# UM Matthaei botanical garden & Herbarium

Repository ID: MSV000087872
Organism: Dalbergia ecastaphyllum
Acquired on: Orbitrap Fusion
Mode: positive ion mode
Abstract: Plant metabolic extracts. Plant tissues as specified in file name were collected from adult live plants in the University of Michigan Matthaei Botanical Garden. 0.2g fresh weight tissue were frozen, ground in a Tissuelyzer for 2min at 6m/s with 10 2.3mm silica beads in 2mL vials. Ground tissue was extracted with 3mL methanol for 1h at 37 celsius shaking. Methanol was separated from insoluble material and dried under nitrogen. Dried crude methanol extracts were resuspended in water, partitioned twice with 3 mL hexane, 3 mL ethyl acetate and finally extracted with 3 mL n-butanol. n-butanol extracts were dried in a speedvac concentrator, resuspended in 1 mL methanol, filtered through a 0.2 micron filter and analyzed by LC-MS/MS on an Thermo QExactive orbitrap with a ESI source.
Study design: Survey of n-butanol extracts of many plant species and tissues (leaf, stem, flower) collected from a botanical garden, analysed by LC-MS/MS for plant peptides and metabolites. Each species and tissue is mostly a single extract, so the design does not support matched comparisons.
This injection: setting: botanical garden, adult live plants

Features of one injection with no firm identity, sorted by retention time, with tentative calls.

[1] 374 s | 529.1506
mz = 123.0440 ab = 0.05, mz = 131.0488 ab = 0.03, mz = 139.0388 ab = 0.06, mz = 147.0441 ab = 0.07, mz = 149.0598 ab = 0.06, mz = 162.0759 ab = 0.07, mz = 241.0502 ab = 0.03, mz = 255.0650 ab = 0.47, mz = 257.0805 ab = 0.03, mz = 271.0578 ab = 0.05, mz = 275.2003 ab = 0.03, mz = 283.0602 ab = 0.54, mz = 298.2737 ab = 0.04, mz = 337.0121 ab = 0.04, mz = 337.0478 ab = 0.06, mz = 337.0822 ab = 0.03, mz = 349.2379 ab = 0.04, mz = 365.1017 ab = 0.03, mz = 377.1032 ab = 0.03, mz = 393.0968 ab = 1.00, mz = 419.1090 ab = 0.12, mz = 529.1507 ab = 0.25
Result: Likely formula C30H24O9 ([M+H]+, ion C30H25O9+). A better scan would help confirm this. Confidence 0.75.
Peaks: 123.0440 C7H7O2+; 139.0388 C7H7O3+; 147.0441 C9H7O2+; 149.0598 C9H9O2+; 255.0650 C15H11O4+; 283.0602 C16H11O5+; 393.0968 C22H17O7+ (C8H8O2 lost); 529.1507 precursor

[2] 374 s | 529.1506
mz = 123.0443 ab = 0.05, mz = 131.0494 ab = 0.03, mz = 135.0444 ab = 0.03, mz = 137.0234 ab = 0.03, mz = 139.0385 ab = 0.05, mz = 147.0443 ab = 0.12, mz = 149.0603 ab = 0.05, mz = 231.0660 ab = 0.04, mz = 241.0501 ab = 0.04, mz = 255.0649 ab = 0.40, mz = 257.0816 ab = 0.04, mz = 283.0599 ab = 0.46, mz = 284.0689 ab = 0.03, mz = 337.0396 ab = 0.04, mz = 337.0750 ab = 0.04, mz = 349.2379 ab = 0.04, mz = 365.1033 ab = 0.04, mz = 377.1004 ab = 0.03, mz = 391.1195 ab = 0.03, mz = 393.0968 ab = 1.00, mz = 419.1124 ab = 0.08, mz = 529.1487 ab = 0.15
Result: Likely formula C30H24O9 ([M+H]+, ion C30H25O9+). A better scan would help confirm this. Confidence 0.78.
Peaks: 123.0443 C7H7O2+; 139.0385 C7H7O3+; 147.0443 C9H7O2+; 149.0603 C9H9O2+; 255.0649 C15H11O4+; 257.0816 C15H13O4+; 283.0599 C16H11O5+; 393.0968 C22H17O7+ (C8H8O2 lost); 419.1124 C24H19O7+ (C6H6O2 lost); 529.1487 precursor

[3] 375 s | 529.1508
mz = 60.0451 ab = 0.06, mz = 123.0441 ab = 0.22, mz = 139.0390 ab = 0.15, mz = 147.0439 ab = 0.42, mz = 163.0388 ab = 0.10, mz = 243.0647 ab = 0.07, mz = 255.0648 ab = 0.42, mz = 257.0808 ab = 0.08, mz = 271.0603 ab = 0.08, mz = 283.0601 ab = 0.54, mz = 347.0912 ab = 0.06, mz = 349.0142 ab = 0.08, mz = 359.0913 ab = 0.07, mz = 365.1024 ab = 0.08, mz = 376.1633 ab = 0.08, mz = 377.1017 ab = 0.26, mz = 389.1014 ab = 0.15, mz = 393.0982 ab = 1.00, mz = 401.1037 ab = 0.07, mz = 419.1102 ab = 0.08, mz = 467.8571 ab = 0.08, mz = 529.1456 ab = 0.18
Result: Likely formula C30H24O9 ([M+H]+, ion C30H25O9+). A better scan would help confirm this. Confidence 0.79.
Peaks: 123.0441 C7H7O2+; 139.0390 C7H7O3+; 147.0439 C9H7O2+; 163.0388 C9H7O3+; 243.0647 C14H11O4+; 255.0648 C15H11O4+; 257.0808 C15H13O4+; 271.0603 C15H11O5+; 283.0601 C16H11O5+; 347.0912 C21H15O5+ (C9H10O4 lost); 359.0913 C22H15O5+ (C8H10O4 lost); 365.1024 C21H17O6+ (C9H8O3 lost); 377.1017 C22H17O6+ (C8H8O3 lost); 389.1014 C23H17O6+ (C7H8O3 lost); 393.0982 C22H17O7+ (C8H8O2 lost); 529.1456 precursor

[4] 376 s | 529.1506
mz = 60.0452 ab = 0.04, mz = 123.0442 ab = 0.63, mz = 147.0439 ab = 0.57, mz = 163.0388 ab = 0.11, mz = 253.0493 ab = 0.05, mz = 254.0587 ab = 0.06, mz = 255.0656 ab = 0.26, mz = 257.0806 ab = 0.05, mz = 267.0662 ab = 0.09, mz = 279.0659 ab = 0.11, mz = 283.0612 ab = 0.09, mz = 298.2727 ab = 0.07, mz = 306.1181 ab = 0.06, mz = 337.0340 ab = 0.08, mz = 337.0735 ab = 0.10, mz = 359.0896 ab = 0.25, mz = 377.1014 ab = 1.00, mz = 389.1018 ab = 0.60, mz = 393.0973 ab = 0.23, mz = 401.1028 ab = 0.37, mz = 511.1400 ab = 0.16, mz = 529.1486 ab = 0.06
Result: Likely formula C30H24O9 ([M+H]+, ion C30H25O9+). Confidence 0.86.
Peaks: 123.0442 C7H7O2+; 147.0439 C9H7O2+; 163.0388 C9H7O3+; 253.0493 C15H9O4+; 255.0656 C15H11O4+; 257.0806 C15H13O4+; 267.0662 C16H11O4+; 279.0659 C17H11O4+; 283.0612 C16H11O5+; 377.1014 C22H17O6+ (C8H8O3 lost); 389.1018 C23H17O6+ (C7H8O3 lost); 393.0973 C22H17O7+ (C8H8O2 lost); 401.1028 C24H17O6+ (C6H8O3 lost); 511.1400 C30H23O8+ (H2O lost); 529.1486 precursor

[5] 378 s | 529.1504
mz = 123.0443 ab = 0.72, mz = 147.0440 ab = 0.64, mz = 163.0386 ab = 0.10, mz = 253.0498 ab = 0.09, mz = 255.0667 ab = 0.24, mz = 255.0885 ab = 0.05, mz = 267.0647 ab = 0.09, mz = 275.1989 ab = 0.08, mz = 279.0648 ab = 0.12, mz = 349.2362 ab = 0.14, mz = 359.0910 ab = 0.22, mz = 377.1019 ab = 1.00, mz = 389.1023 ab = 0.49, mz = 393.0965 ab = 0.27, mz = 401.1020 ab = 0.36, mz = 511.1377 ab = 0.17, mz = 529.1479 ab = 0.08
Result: Likely formula C30H24O9 ([M+H]+, ion C30H25O9+). Confidence 0.86.
Peaks: 123.0443 C7H7O2+; 147.0440 C9H7O2+; 163.0386 C9H7O3+; 253.0498 C15H9O4+; 267.0647 C16H11O4+; 279.0648 C17H11O4+; 359.0910 C22H15O5+ (C8H10O4 lost); 377.1019 C22H17O6+ (C8H8O3 lost); 389.1023 C23H17O6+ (C7H8O3 lost); 393.0965 C22H17O7+ (C8H8O2 lost); 401.1020 C24H17O6+ (C6H8O3 lost); 511.1377 C30H23O8+ (H2O lost); 529.1479 precursor

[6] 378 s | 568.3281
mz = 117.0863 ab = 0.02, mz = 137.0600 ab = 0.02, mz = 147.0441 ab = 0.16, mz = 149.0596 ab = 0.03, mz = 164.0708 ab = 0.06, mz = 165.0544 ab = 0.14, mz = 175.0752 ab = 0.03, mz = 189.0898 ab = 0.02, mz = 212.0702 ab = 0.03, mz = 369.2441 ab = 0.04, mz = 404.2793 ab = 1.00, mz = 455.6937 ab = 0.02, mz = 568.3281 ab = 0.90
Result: Unknown.

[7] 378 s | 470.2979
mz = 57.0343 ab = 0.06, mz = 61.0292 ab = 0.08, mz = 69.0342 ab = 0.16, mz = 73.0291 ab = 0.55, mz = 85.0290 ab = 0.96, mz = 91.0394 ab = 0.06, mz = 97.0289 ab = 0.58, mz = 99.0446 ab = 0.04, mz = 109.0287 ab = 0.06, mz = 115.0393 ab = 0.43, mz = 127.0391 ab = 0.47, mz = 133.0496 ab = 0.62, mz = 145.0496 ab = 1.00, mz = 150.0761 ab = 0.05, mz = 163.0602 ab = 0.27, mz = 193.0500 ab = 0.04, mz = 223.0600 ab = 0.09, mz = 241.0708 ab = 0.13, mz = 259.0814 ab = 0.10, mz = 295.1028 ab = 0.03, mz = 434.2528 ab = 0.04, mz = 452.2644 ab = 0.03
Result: Likely formula C21H40O10 ([M+NH4]+, ion C21H44NO10+). Likely class: Fatty Acyls. Confidence 0.83.
Peaks: 57.0343 C3H5O+; 61.0292 C2H5O2+; 69.0342 C4H5O+; 73.0291 C3H5O2+; 85.0290 C4H5O2+; 91.0394 C3H7O3+; 97.0289 C5H5O2+; 109.0287 C6H5O2+; 115.0393 C5H7O3+; 127.0391 C6H7O3+; 133.0496 C5H9O4+; 145.0496 C6H9O4+; 150.0761 C5H12NO4+; 163.0602 C6H11O5+; 223.0600 C11H11O5+; 241.0708 C11H13O6+

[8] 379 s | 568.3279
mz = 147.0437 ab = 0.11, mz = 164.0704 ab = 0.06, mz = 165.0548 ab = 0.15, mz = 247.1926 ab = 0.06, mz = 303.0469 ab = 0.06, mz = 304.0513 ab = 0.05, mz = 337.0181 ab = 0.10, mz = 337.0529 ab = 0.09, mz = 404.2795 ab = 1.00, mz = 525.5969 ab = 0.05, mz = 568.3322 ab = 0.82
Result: Formula candidates: C33H46NO7+ (score 0.14, explains 69%).
